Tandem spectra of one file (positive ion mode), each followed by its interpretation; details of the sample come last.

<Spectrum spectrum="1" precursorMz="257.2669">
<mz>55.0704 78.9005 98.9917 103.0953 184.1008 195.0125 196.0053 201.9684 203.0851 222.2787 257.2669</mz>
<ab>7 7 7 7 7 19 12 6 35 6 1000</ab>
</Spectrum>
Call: Tentative composition C16H34NO+. What was isolated is the M+1 isotope of that ion. tR 364 s. Collision energy 21.

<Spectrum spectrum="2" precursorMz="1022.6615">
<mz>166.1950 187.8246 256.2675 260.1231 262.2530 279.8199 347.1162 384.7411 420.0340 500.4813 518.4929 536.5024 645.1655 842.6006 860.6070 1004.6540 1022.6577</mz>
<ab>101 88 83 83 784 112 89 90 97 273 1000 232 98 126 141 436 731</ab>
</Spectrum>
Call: Tentatively CCCCCCCCCC=CCCC=CC(O)C(COC1OC(CO)C(OC2OC(CO)C(OC3OC(CO)C(O)C(O)C3O)C(O)C2O)C(O)C1O)NC(=O)CCCCCCCCCCCCCCC or a related isomer (C52H95NO18, [M+H]+). tR 368 s. Collision energy 21.
Ranked candidates for C52H95NO18 [M+H]+: CCCCCCCCCC=CCCC=CC(O)C(COC1OC(CO)C(OC2OC(CO)C(OC3OC(CO)C(O)C(O)C3O)C(O)C2O)C(O)C1O)NC(=O)CCCCCCCCCCCCCCC 0.31; CCCCCCCCCCCCCCCCCCCCCCCC=CCCC=CC(O)C(COC1OC(CO)C(OC2OC(CO)C(OC3OC(CO)C(O)C(O)C3O)C(O)C2O)C(O)C1O)NC(C)=O 0.05; CCCCCCCCCCCCCCCCCCCCCCC=CCCC=CC(O)C(COC1OC(CO)C(OC2OC(CO)C(OC3OC(CO)C(O)C(O)C3O)C(O)C2O)C(O)C1O)NC(=O)CC 0.04; other 0.60
Annotated peaks: 262.2530 C18H32N+; 500.4813 C34H62NO+; 518.4929 C34H64NO2+; 842.6006 C46H84NO12+; 1004.6540 C52H94NO17+ loss of H2O; 1022.6577 precursor

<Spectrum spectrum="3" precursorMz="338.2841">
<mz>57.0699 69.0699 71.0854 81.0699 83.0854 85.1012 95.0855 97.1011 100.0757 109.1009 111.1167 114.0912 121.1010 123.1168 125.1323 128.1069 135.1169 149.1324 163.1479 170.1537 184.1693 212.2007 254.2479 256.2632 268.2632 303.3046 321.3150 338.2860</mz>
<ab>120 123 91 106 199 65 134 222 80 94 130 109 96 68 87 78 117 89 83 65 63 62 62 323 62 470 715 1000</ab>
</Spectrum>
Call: No confident formula. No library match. The spectrum may be mixed. tR 364 s. Collision energy 21.

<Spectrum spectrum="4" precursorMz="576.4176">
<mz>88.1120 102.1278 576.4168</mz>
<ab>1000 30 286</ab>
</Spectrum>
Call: Formula candidates: C34H59NO4P+ (score 0.33, explains 70%). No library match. tR 368 s. Collision energy 21.

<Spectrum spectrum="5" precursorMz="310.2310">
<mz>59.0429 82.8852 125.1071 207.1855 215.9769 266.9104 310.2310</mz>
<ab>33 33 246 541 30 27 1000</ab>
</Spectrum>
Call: [M+H]+ of C17H31N3S; best candidate, uncertain: N,N'-dicyclohexylthiomorpholine-4-carboximidamide, C1CCC(N=C(NC2CCCCC2)N2CCSCC2)CC1. This scan alone may not settle the call. tR 364 s. Collision energy 21.
Ranked candidates for C17H31N3S [M+H]+: N,N'-dicyclohexylthiomorpholine-4-carboximidamide, C1CCC(N=C(NC2CCCCC2)N2CCSCC2)CC1 0.52; other 0.48
Annotated peaks: 125.1071 C7H13N2+; 207.1855 C13H23N2+; 310.2310 precursor

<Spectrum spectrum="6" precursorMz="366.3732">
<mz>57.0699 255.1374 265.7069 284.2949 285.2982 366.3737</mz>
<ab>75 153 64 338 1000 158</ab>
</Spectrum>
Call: Composition C24H48NO+; not identified further. This scan alone may not settle the call. Some main peaks are unassigned, so the spectrum may be mixed. tR 366 s. Collision energy 21.

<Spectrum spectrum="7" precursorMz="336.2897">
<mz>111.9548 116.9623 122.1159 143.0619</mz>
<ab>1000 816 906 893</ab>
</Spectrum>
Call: Tentative composition C21H38NO2+. Some main peaks are unassigned, so the spectrum may be mixed. tR 363 s. Collision energy 21.

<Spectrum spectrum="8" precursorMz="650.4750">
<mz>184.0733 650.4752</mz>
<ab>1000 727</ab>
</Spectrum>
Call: C34H69NO8P+; most likely C34H68NO8P as [M+H]+. No structure assigned. Class: Glycerophospholipids. tR 366 s. Collision energy 21.
Annotated peaks: 184.0733 C5H15NO4P+; 650.4752 precursor

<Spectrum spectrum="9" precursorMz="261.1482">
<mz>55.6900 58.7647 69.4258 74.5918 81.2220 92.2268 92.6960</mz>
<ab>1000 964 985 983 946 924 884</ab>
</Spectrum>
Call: Composition C16H21O3+; not identified further. This scan alone may not settle the call. tR 369 s. Collision energy 21.

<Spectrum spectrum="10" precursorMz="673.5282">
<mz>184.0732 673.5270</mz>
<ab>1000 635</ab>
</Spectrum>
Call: C37H74N2O6P+; most likely C37H73N2O6P as [M+H]+. No structure assigned. Class: Sphingolipids. tR 366 s. Collision energy 21.
Annotated peaks: 184.0732 C5H15NO4P+; 673.5270 precursor

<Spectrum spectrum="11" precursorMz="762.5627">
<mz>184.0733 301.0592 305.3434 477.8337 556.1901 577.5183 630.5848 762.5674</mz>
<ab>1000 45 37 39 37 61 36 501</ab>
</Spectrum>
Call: Tentatively the lipid PC 33:1;O (C41H80NO9P, [M+H]+). tR 363 s. Collision energy 21.
Annotated peaks: 184.0733 C5H15NO4P+; 577.5183 C37H69O4+; 762.5674 precursor

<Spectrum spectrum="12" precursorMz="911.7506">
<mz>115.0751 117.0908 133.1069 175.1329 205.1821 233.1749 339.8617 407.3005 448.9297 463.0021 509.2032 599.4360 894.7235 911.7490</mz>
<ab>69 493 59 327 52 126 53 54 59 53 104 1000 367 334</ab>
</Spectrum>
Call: Losses from the precursor: NH3 to 894.7235. No confident formula. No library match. tR 365 s. Collision energy 21.

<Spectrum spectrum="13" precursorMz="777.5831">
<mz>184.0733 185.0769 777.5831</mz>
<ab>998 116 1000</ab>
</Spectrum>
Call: Tentatively the lipid PC O-34:2;O2 (C42H82NO9P, [M+H]+). What was isolated is the M+1 isotope of that ion. tR 367 s. Collision energy 21.

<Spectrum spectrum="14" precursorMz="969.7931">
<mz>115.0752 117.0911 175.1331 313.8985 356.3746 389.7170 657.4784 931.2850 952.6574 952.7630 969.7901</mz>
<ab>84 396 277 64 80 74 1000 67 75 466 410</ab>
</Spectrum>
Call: No confident formula. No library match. tR 368 s. Collision energy 21.

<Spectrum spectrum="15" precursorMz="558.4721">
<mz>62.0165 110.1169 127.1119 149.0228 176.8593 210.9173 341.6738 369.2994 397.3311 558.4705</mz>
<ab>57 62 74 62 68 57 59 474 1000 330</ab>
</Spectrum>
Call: Tentative composition C32H64NO6+. tR 366 s. Collision energy 21.
Annotated peaks: 127.1119 C8H15O+; 149.0228 C8H5O3+; 369.2994 C22H41O4+; 397.3311 C24H45O4+; 558.4705 precursor

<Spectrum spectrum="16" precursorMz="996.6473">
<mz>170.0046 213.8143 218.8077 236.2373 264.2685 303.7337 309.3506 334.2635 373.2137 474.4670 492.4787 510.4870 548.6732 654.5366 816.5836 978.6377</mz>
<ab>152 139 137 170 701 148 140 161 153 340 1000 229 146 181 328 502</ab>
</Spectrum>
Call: Tentatively iGb3Cer d18:1/14:0, CCCCCCCCCCCCCC=CC(O)C(COC1OC(CO)C(OC2OC(CO)C(O)C(OC3OC(CO)C(O)C(O)C3O)C2O)C(O)C1O)NC(=O)CCCCCCCCCCCCC or a related isomer (C50H93NO18, [M+H]+). Class: Sphingolipids. tR 364 s. Collision energy 21.
Ranked candidates for C50H93NO18 [M+H]+: iGb3Cer d18:1/14:0, CCCCCCCCCCCCCC=CC(O)C(COC1OC(CO)C(OC2OC(CO)C(O)C(OC3OC(CO)C(O)C(O)C3O)C2O)C(O)C1O)NC(=O)CCCCCCCCCCCCC 0.14; CCCCCCCCCCCCCC=CC(O)C(COC1OC(CO)C(OC2OC(CO)C(OC3OC(CO)C(O)C(O)C3O)C(O)C2O)C(O)C1O)NC(=O)CCCCCCCCCCCCC 0.08; other 0.78
Annotated peaks: 236.2373 C16H30N+; 264.2685 C18H34N+; 309.3506 C22H45+; 474.4670 C32H60NO+; 492.4787 C32H62NO2+; 510.4870 C32H64NO3+; 816.5836 C44H82NO12+; 978.6377 C50H92NO17+ loss of H2O

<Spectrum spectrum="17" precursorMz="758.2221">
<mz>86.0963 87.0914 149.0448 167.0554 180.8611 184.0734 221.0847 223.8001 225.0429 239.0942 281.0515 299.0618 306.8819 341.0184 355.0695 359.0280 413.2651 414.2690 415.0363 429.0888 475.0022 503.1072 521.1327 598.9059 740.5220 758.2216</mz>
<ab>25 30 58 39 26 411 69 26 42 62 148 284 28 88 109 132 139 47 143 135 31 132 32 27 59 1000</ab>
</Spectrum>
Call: No confident formula. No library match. tR 362 s. Collision energy 21.

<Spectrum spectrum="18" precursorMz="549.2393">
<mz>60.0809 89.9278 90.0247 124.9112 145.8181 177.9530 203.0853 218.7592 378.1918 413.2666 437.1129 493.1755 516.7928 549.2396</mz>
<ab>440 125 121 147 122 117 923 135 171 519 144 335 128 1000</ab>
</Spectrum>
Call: Losses from the precursor: C4H8 to 493.1755. No confident formula. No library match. tR 362 s. Collision energy 21.

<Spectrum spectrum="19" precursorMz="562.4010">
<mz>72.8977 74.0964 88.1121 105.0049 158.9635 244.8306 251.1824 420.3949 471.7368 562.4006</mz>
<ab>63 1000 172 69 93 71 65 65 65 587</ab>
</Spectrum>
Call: No confident formula. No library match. tR 367 s. Collision energy 21.

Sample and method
Organism: Homo sapiens; human cytomegalovirus
Acquired on: Thermo Orbitrap Exploris 240
Sample: dose: 100 ug/mL; strain: primary human foreskin fibroblasts (HFF); treatment: HCMV infection with phosphonoacetic acid; material: cultured primary fibroblast cells; time: 72 hours post infection; method: positive mode, reversed phase C18
Study: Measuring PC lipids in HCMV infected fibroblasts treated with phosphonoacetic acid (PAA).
